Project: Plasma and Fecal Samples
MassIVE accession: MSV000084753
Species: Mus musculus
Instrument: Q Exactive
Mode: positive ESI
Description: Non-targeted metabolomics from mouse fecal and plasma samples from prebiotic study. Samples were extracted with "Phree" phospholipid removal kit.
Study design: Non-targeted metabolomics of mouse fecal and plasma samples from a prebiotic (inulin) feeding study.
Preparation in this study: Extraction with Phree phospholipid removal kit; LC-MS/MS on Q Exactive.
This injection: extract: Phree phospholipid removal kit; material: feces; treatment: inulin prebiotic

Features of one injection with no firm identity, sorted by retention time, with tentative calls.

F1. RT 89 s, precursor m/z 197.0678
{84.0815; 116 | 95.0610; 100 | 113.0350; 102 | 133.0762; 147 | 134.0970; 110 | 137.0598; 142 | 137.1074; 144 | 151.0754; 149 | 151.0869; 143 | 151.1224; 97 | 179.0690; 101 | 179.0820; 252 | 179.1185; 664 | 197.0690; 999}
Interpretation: Low-mass fragments fit 133.0762 C8H9N2+, 113.0350 C4H5N2O2+, 95.0610 C5H7N2+, 84.0815 C5H10N+. Commonly read as 84.0815 (lysine or pipecolate immonium), though other structures fit. Formula: undetermined. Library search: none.

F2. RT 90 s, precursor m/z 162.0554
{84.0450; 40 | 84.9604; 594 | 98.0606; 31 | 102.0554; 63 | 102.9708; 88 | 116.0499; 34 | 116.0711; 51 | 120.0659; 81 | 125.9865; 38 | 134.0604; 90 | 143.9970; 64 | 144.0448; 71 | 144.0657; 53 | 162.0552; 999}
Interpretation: Precursor loses H2O to 144.0448, CO to 134.0604. Likely formula C9H7NO2 ([M+H]+, ion C9H8NO2+).

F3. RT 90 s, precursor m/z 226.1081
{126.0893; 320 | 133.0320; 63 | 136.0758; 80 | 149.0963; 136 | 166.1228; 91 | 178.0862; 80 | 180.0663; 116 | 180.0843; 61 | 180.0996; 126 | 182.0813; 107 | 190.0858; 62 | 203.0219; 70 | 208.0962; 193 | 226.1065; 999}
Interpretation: Precursor loses C2H6O to 180.0663. Formula: undetermined. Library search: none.

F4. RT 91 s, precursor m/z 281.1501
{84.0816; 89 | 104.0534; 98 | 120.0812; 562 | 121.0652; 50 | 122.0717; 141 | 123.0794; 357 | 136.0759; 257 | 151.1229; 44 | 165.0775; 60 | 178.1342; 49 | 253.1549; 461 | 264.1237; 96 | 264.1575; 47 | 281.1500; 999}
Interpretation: Precursor loses NH3 to 264.1237, CO to 253.1549. Likely formula C14H20N2O4 ([M+H]+, ion C14H21N2O4+). Confidence 0.74.
Chance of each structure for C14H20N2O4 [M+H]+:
- 2-(5-aminopentanoylamino)-3-(4-hydroxyphenyl)propanoic acid, NCCCCC(=O)NC(Cc1ccc(O)cc1)C(=O)O 11%
- 6-amino-2-[[carboxy(phenyl)methyl]amino]hexanoic acid, NCCCCC(NC(C(=O)O)c1ccccc1)C(=O)O 7%
- not listed 82%

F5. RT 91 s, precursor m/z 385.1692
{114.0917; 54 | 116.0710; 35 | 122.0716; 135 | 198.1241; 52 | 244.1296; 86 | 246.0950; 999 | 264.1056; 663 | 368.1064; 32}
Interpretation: Low-mass fragments fit 114.0917 C6H12NO+. Ranked ion formulas (unconfirmed): C20H25N4O2S+ 0.48. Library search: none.

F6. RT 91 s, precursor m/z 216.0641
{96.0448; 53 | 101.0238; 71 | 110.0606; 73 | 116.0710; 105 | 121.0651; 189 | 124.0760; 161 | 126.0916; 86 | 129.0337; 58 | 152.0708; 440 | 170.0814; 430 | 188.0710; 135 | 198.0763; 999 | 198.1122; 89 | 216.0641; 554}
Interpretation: Tentative composition C10H11NNaO3+. This ion alone may not settle the call.

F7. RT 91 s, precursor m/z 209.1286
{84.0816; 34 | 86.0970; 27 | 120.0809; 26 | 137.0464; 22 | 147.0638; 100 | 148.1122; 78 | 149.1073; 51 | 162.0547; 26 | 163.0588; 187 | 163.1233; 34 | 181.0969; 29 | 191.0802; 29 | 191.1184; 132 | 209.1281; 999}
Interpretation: Precursor loses H2O to 191.1184, C2H4 to 181.0969, CH2O2 to 163.1233, C2H4O2 to 149.1073. Tentative composition C11H17N2O2+. This spectrum alone may not be enough to confirm it. Confidence 0.84.

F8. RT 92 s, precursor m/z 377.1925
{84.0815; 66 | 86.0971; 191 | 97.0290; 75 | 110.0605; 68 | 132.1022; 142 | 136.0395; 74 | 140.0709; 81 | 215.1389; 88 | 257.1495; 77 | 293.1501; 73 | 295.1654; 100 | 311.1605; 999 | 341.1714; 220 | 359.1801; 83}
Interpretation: Precursor loses 2 H2O to 341.1714. Tentative composition C16H29N2O8+. Likely class: Carboxylic acids and derivatives. Confidence 0.72.
